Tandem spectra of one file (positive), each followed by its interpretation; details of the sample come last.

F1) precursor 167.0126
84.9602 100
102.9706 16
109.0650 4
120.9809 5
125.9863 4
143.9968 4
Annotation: Reads as inorganic or metal-containing ion. Confidence 0.80. tR 140 s.

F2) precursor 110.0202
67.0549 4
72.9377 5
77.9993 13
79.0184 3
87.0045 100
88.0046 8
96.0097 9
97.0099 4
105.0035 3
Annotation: Reads as magnesium adduct ion (MgC2H4N3O+). This scan alone may not settle the call. Confidence 0.89. tR 141 s.

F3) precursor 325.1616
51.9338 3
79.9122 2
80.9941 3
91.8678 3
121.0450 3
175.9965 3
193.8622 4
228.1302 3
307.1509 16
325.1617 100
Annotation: Ion formula probably C15H26NaO6+. This scan alone may not settle the call. tR 141 s.

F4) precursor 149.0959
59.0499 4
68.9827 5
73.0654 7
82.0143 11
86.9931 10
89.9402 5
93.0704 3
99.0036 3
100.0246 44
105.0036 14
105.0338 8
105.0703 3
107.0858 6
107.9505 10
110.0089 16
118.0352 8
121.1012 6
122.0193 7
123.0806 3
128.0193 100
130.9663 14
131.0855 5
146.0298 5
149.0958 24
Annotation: Ion formula probably C10H13O+. Some main peaks are unassigned, so the spectrum may be mixed. tR 142 s.

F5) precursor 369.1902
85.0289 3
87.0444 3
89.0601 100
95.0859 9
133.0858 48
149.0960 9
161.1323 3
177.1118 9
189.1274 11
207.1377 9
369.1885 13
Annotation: Ion formula probably C19H29O7+. This ion alone may not settle the call. Confidence 0.86. tR 142 s.
Fragment ions: 369.1885 C19H29O7+ precursor; 207.1377 C13H19O2+; 189.1274 C13H17O+; 177.1118 C8H17O4+; 149.0960 C10H13O+; 133.0858 C6H13O3+; 95.0859 C7H11+; 89.0601 C4H9O2+

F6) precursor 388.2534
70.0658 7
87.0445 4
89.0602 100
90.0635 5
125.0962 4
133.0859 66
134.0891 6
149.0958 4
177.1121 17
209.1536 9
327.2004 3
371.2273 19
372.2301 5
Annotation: [M+NH4]+ of C16H34O9, probably Octaethylene glycol, OCCOCCOCCOCCOCCOCCOCCOCCO. Class: Organooxygen compounds. Confidence 0.88. tR 144 s.
Candidates for C16H34O9 [M+NH4]+, with the chance of each: Octaethylene glycol, OCCOCCOCCOCCOCCOCCOCCOCCO, p=88%; other, p=12%
Fragment ions: 371.2273 C16H35O9+; 209.1536 C13H21O2+; 177.1121 C8H17O4+; 149.0958 C10H13O+; 133.0859 C6H13O3+; 125.0962 C8H13O+; 89.0602 C4H9O2+

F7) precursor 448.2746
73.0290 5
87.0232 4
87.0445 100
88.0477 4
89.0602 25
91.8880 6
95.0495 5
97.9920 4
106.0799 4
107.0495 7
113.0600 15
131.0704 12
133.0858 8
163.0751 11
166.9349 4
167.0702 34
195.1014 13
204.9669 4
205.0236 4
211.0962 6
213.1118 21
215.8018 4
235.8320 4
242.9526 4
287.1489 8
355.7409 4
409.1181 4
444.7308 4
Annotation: Ion formula probably C18H42NO11+. Confidence 0.62. tR 144 s.
Fragment ions: 213.1118 C11H17O4+; 211.0962 C11H15O4+; 195.1014 C11H15O3+; 167.0702 C9H11O3+; 163.0751 C10H11O2+; 133.0858 C6H13O3+; 131.0704 C6H11O3+; 113.0600 C6H9O2+; 107.0495 C7H7O+; 95.0495 C6H7O+; 89.0602 C4H9O2+; 87.0445 C4H7O2+; 73.0290 C3H5O2+

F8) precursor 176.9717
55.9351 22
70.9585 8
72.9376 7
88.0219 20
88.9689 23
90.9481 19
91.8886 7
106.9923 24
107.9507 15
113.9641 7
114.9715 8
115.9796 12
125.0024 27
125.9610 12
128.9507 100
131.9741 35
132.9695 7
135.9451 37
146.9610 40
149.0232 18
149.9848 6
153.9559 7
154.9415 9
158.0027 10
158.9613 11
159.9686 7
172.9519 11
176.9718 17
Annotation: Reads as inorganic or metal-containing ion. Confidence 0.80. tR 145 s.

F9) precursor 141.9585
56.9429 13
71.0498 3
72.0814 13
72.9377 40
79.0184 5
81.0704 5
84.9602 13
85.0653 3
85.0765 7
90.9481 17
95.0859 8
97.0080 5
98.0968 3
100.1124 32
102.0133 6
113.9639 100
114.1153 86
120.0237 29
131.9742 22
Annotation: Reads as inorganic or metal-containing ion. Confidence 0.80. tR 146 s.

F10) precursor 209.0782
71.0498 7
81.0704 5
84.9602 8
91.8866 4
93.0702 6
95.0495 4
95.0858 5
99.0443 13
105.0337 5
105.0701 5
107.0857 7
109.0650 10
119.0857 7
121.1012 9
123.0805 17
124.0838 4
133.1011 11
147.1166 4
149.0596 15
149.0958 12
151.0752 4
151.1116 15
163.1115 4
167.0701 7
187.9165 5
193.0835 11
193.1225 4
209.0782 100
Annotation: Ion C9H14NaO4+, likely [M+Na]+ of C9H14O4; structure open. This scan alone may not settle the call. Confidence 0.70. tR 146 s.
Fragment ions: 209.0782 C9H14NaO4+ precursor; 167.0701 C9H11O3+; 151.0752 C9H11O2+; 149.0596 C9H9O2+; 123.0805 C8H11O+; 109.0650 C7H9O+; 107.0857 C8H11+; 105.0701 C8H9+; 105.0337 C7H5O+; 99.0443 C5H7O2+; 95.0858 C7H11+; 95.0495 C6H7O+; 93.0702 C7H9+; 81.0704 C6H9+; 71.0498 C4H7O+

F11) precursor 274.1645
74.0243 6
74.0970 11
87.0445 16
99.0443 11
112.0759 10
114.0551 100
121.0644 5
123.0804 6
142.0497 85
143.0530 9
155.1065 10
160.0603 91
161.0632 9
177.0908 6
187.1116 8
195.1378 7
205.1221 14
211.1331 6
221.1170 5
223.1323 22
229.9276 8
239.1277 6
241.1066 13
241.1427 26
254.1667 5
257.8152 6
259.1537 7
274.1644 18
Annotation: Ion C13H24NO5+, likely [M+H]+ of C13H23NO5; structure open. Class: Carboxylic acids and derivatives. Confidence 0.82. tR 147 s.
Fragment ions: 274.1644 C13H24NO5+ precursor; 239.1277 C13H19O4+; 221.1170 C13H17O3+; 211.1331 C12H19O3+; 195.1378 C12H19O2+; 177.0908 C11H13O2+; 160.0603 C6H10NO4+; 155.1065 C9H15O2+; 142.0497 C6H8NO3+; 123.0804 C8H11O+; 121.0644 C8H9O+; 114.0551 C5H8NO2+; 112.0759 C6H10NO+; 99.0443 C5H7O2+; 87.0445 C4H7O2+; 74.0970 C4H12N+; 74.0243 C2H4NO2+

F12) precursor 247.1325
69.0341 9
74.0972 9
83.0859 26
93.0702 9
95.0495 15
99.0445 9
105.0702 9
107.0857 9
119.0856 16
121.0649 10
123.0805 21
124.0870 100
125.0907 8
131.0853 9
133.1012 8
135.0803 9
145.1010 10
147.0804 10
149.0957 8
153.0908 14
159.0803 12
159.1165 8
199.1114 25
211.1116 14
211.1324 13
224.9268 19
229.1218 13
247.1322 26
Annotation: Ion formula C15H19O3+; adduct and structure open. Confidence 0.99. tR 149 s.
Fragment ions: 247.1322 C15H19O3+ precursor; 229.1218 C15H17O2+; 211.1116 C15H15O+; 199.1114 C14H15O+; 159.1165 C12H15+; 159.0803 C11H11O+; 153.0908 C9H13O2+; 149.0957 C10H13O+; 147.0804 C10H11O+; 145.1010 C11H13+; 135.0803 C9H11O+; 133.1012 C10H13+; 131.0853 C10H11+; 123.0805 C8H11O+; 121.0649 C8H9O+; 119.0856 C9H11+; 107.0857 C8H11+; 105.0702 C8H9+; 99.0445 C5H7O2+; 95.0495 C6H7O+; 93.0702 C7H9+; 83.0859 C6H11+; 69.0341 C4H5O+

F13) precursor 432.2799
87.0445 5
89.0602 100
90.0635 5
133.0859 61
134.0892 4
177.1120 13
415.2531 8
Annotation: [M+NH4]+ of C18H38O10, probably Nonaethylene glycol, OCCOCCOCCOCCOCCOCCOCCOCCOCCO. Class: Organooxygen compounds. Confidence 0.88. tR 150 s.
Candidates for C18H38O10 [M+NH4]+, with the chance of each: Nonaethylene glycol, OCCOCCOCCOCCOCCOCCOCCOCCOCCO, p=88%; other, p=12%
Fragment ions: 415.2531 C18H39O10+; 177.1120 C8H17O4+; 133.0859 C6H13O3+; 89.0602 C4H9O2+; 87.0445 C4H7O2+

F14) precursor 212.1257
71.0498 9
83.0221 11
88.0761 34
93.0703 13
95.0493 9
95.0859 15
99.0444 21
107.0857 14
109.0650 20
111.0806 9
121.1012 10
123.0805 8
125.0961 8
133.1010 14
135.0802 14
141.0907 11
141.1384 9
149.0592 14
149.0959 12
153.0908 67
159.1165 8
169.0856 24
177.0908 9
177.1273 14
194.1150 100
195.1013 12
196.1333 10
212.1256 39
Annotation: Precursor loses H2O to 194.1150. Fragments with one fitting formula: 88.0761 C4H10NO+. Candidate ion formulas, none certain: C9H19NNaO3+ 0.16. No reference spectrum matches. tR 151 s.

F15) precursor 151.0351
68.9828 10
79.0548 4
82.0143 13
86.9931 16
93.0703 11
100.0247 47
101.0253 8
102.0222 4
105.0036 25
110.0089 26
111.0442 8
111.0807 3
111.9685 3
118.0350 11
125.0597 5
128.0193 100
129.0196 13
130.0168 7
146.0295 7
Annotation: Reads as magnesium adduct ion (MgC5H7N2O2+). Confidence 0.79. tR 151 s.

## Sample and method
Sample origin: Homo sapiens
Acquired on: Q Exactive
Study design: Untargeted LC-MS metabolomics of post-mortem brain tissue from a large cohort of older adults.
Material: brain tissue
Title: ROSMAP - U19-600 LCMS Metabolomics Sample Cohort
